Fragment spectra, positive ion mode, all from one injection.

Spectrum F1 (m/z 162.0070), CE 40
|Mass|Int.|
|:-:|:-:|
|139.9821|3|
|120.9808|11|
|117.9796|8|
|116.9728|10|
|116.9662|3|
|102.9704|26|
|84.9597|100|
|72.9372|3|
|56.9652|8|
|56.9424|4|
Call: Reads as inorganic or metal-containing ion. The spectrum may be mixed. Observed at 2.0 min.

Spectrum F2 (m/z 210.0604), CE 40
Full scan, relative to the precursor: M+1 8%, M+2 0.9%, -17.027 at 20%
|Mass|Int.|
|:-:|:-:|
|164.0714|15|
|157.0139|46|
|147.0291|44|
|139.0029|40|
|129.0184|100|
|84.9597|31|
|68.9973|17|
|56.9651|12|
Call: [M+NH4]+ of C6H8O7, probably Citric acid, O=C(O)CC(O)(CC(=O)O)C(=O)O. Likely class: Carboxylic acids and derivatives. Observed at 1.9 min.
Ranked candidates for C6H8O7 [M+NH4]+: Citric acid, O=C(O)CC(O)(CC(=O)O)C(=O)O 89%; other 11%
Assigned peaks: m/z 157.0139 C6H5O5+ (2 H2O + NH3 lost); m/z 147.0291 C5H7O5+ (CH5NO2 lost); m/z 129.0184 C5H5O4+ (CH7NO3 lost); m/z 68.9973 C3HO2+

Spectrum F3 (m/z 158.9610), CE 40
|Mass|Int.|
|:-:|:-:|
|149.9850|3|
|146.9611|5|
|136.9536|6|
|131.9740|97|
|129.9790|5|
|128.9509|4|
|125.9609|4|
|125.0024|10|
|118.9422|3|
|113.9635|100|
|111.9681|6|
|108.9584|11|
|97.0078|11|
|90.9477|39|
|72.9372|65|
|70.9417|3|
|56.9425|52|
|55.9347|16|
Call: Reads as inorganic or metal-containing ion. The spectrum may be mixed. Observed at 2.0 min.

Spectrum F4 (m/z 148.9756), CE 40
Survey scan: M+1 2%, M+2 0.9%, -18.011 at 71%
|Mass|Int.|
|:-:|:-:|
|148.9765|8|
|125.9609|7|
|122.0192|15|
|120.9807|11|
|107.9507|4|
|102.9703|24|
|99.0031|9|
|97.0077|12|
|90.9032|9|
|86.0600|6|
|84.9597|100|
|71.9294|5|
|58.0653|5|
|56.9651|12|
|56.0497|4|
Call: Reads as inorganic or metal-containing ion. Observed at 1.9 min.

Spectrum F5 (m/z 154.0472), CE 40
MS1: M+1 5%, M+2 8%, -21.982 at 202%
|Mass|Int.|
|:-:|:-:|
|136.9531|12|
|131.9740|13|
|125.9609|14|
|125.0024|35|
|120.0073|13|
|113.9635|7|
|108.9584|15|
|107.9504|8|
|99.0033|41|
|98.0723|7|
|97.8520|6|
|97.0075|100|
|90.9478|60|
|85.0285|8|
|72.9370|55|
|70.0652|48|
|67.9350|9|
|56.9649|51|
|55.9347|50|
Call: Composition C5H9NNaO3+; not identified further. This ion alone may not settle the call. Some main peaks are unassigned, so the spectrum may be mixed. Observed at 1.9 min.

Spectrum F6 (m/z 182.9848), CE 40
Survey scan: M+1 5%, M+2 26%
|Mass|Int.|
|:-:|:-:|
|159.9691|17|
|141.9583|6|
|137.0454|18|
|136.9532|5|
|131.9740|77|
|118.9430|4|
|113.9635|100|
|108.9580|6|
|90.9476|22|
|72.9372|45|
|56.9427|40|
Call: Reads as inorganic or metal-containing ion. Observed at 2.0 min.

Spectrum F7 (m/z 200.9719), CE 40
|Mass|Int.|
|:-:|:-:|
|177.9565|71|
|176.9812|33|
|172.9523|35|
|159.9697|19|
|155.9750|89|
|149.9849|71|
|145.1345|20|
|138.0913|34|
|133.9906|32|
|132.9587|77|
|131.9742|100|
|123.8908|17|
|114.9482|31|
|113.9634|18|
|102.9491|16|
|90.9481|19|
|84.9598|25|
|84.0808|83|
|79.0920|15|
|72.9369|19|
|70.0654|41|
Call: Reads as inorganic or metal-containing ion. The spectrum may be mixed. Observed at 2.0 min.

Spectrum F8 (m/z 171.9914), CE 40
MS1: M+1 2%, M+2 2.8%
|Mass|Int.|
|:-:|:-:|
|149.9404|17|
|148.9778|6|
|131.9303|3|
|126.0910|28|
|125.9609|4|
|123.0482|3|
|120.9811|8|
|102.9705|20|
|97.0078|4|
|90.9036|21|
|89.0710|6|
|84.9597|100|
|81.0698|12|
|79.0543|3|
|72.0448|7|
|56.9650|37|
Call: Reads as inorganic or metal-containing ion. Observed at 1.9 min.

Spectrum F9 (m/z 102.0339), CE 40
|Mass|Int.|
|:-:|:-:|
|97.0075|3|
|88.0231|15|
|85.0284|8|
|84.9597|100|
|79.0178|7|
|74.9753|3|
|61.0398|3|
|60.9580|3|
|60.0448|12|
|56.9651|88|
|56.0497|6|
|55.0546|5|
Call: No formula scored well. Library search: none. The spectrum may be mixed. Observed at 2.0 min.

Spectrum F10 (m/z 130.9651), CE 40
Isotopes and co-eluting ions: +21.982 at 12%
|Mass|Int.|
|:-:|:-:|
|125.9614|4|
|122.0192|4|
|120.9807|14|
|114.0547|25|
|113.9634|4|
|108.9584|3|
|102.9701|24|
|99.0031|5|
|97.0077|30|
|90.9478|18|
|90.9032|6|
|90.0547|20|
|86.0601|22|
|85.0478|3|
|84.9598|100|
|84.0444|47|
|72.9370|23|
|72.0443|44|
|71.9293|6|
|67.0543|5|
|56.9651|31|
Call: Reads as inorganic or metal-containing ion. This scan alone may not settle the call. Observed at 1.9 min.

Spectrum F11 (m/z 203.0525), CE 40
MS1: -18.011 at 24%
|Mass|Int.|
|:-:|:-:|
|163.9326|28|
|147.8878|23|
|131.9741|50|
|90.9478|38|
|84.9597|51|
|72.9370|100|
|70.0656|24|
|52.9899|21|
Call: Reads as inorganic or metal-containing ion. This scan alone may not settle the call. Observed at 1.9 min.

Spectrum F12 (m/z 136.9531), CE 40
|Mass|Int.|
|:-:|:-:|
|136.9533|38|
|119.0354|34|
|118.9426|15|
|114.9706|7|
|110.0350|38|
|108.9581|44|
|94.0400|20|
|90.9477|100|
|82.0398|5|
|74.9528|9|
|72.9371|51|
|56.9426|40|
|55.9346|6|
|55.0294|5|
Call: Reads as inorganic or metal-containing ion. The spectrum may be mixed. Observed at 1.9 min.

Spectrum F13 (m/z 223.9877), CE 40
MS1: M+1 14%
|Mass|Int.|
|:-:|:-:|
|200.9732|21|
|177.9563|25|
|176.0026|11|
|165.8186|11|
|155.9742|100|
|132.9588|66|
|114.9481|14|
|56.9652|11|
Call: Reads as inorganic or metal-containing ion. Observed at 1.9 min.

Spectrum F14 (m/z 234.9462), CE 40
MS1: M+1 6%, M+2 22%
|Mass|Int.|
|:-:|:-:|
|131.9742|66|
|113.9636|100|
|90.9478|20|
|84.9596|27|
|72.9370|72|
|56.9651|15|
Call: Reads as inorganic or metal-containing ion. Observed at 1.9 min.

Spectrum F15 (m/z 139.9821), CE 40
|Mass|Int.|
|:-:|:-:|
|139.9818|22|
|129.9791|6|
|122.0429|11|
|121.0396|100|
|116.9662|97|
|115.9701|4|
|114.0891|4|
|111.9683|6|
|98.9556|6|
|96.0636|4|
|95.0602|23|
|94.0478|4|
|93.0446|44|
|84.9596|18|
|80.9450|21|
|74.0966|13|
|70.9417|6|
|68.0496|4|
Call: No formula scored well. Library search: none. The spectrum may be mixed. Observed at 2.0 min.

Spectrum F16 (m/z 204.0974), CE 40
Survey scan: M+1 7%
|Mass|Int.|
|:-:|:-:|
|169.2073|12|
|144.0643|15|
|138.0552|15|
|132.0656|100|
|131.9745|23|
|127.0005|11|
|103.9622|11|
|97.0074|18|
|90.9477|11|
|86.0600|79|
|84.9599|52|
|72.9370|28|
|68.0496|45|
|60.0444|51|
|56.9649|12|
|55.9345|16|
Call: No formula scored well. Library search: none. Observed at 1.9 min.

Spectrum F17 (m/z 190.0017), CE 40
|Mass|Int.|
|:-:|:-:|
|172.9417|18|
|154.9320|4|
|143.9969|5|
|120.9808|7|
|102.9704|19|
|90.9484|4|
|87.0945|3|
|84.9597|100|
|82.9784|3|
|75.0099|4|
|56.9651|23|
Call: Reads as inorganic or metal-containing ion. The spectrum may be mixed. Observed at 2.0 min.

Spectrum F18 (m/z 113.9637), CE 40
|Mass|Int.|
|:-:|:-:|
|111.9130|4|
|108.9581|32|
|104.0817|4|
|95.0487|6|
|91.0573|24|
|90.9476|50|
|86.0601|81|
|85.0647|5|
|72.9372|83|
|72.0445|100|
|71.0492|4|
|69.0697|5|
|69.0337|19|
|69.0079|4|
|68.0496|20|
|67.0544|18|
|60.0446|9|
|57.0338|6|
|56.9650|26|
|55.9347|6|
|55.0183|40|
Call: Reads as iron adduct ion (FeC2H4NO+). This scan alone may not settle the call. The spectrum may be mixed. Observed at 1.9 min.

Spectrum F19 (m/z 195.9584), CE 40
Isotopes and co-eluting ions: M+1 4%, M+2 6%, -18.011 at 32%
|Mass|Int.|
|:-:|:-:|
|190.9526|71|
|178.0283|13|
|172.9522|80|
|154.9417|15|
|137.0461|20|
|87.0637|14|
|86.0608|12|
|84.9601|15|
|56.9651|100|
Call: Reads as inorganic or metal-containing ion. Observed at 2.0 min.

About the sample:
Organism: Canis lupus familiaris
MS platform: Thermo Q Exactive Orbitrap
Material: serum
This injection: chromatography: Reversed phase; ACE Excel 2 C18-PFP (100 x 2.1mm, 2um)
Project: Canine Diabetes - Preliminary Evaluation of Testing Methods
